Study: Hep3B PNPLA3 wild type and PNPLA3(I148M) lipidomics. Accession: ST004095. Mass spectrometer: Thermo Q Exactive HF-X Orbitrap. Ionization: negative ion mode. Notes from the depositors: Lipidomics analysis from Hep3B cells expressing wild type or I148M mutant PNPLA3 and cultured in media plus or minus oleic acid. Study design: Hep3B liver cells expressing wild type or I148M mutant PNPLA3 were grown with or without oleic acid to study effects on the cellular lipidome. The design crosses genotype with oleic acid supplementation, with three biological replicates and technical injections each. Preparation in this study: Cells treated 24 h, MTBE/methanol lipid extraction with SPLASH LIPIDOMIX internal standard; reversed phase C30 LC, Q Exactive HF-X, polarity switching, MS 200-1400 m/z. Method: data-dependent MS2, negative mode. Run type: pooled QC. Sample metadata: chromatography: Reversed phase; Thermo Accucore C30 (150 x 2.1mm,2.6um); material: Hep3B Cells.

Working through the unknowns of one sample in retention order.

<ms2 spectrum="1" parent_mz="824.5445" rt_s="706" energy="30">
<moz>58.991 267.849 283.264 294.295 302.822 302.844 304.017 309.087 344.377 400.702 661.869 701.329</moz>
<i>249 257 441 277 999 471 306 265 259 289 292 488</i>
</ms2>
Ion formula probably C45H79NO10P-. Some main peaks are unassigned, so the spectrum may be mixed.

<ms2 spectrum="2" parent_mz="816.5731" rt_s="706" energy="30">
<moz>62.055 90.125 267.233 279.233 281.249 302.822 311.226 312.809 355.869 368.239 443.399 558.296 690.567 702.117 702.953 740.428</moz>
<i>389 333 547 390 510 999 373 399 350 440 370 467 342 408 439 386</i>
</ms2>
The ion is C44H83NO10P-. This scan alone may not settle the call. Some main peaks are unassigned, so the spectrum may be mixed.

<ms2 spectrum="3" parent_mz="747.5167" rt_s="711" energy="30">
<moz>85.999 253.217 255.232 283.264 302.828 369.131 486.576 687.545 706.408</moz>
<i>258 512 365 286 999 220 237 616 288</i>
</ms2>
Ion formula probably C40H76O10P-.

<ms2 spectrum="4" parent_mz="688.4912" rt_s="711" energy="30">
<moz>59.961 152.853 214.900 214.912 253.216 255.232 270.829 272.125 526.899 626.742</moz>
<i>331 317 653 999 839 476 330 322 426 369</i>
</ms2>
Ion formula probably C37H71NO8P-. Some main peaks are unassigned, so the spectrum may be mixed.

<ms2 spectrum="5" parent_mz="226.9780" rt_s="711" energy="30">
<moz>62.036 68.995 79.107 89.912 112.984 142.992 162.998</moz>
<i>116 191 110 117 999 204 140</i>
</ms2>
Ion formula probably C4HF6O4-.

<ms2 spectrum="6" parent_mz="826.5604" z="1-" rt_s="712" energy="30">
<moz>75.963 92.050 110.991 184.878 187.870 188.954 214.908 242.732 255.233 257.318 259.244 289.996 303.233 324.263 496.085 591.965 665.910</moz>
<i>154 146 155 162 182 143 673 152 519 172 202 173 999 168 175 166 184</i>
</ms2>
Probably PC 36:4, C44H80NO8P, as [M+HCOO]-. Some main peaks are unassigned, so the spectrum may be mixed.

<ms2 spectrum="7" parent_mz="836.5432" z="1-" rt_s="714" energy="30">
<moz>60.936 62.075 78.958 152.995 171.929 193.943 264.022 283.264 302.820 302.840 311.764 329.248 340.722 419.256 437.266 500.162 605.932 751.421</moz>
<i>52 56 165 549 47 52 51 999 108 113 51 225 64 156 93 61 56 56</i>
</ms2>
Ion formula probably C46H79NO10P-. Likely class: Glycerophospholipids. This scan alone may not settle the call.
Fragment ions: 152.995: C3H6O5P- | 283.264: C18H35O2- | 329.248: C22H33O2- | 419.256: C21H40O6P- | 437.266: C21H42O7P-

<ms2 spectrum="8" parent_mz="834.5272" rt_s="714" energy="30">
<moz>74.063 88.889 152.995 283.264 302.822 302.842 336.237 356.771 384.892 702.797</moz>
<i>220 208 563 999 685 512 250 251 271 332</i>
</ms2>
Ion formula probably C46H77NO10P-. This scan alone may not settle the call. Some main peaks are unassigned, so the spectrum may be mixed.

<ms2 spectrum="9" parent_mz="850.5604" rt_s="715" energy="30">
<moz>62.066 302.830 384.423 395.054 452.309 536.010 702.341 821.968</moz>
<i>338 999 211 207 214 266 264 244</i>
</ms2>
Ion formula probably C47H81NO10P-. Some main peaks are unassigned, so the spectrum may be mixed.

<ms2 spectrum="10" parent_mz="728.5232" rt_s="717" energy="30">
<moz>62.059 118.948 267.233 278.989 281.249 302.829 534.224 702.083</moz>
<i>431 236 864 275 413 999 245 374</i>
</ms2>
Ion formula probably C40H75NO8P-. Some main peaks are unassigned, so the spectrum may be mixed.

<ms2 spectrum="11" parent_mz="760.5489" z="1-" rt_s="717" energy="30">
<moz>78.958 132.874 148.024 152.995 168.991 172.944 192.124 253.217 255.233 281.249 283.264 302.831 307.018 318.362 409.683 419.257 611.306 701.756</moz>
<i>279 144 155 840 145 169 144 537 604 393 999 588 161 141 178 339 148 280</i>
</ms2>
Ion formula probably C41H79NO9P-. The spectrum may be mixed.
Structure candidates for C41H80NO9P [M-H]-, most likely first: CCCCCCCCCCCCCCCC(=O)OCC(COP(=O)(O)OCCNC(=O)CCC)OC(=O)CCCCCCCCCCCCCCC, p=0.11 | something else, p=0.89
Fragment ions: 148.024: C4H6NO5- | 168.991: C3H6O6P- | 192.124: C8H18NO4- | 253.217: C16H29O2- | 255.233: C16H31O2- | 281.249: C18H33O2- | 283.264: C18H35O2- | 419.257: C21H40O6P-

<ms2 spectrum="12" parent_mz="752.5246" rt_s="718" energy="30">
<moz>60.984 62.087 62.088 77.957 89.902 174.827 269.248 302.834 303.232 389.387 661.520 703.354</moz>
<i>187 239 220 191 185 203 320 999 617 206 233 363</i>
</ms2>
Ion formula probably C42H75NO8P-. This scan alone may not settle the call. Some main peaks are unassigned, so the spectrum may be mixed.

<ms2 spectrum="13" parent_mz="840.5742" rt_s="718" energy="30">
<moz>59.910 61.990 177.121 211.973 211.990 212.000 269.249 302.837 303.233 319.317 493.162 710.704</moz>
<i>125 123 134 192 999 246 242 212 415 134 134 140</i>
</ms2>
Ion formula probably C46H83NO10P-. This scan alone may not settle the call.
Fragment ions: 269.249: C17H33O2- | 303.233: C20H31O2-

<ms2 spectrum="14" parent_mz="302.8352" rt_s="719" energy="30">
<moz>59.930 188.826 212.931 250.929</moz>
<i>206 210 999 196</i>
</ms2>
Likely inorganic or metal-containing ion. The spectrum may be mixed.

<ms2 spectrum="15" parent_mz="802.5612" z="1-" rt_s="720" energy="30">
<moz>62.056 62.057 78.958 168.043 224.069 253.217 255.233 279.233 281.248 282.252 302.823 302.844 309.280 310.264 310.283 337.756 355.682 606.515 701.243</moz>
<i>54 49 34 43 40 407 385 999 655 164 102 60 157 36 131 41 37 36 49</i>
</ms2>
Ion formula probably C43H81NO10P-. Likely class: Glycerophospholipids.
Fragment ions: 168.043: C4H11NO4P- | 253.217: C16H29O2- | 255.233: C16H31O2- | 279.233: C18H31O2- | 281.248: C18H33O2- | 309.280: C20H37O2-

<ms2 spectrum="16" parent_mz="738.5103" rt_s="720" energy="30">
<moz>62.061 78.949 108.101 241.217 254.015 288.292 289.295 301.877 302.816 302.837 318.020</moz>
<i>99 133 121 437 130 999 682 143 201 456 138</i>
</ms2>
Ion formula probably C41H73NO8P-. This scan alone may not settle the call. Some main peaks are unassigned, so the spectrum may be mixed.

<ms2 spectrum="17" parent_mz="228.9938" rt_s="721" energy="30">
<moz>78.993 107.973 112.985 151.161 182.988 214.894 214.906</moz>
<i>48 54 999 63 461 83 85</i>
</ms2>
Ion formula probably C4H3F6O4-.
Fragment ions: 112.985: C2F3O2- | 182.988: C3HF6O2- loss of CH2O2

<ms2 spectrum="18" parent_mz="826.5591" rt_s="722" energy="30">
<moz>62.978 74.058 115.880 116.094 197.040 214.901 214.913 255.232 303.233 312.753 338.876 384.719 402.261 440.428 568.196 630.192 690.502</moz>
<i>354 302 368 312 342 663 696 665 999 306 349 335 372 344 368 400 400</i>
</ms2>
Ion formula probably C45H81NO10P-. Some main peaks are unassigned, so the spectrum may be mixed.

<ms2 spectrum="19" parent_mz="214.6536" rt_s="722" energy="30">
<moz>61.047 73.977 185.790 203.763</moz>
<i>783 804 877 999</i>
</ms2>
Likely inorganic or metal-containing ion.
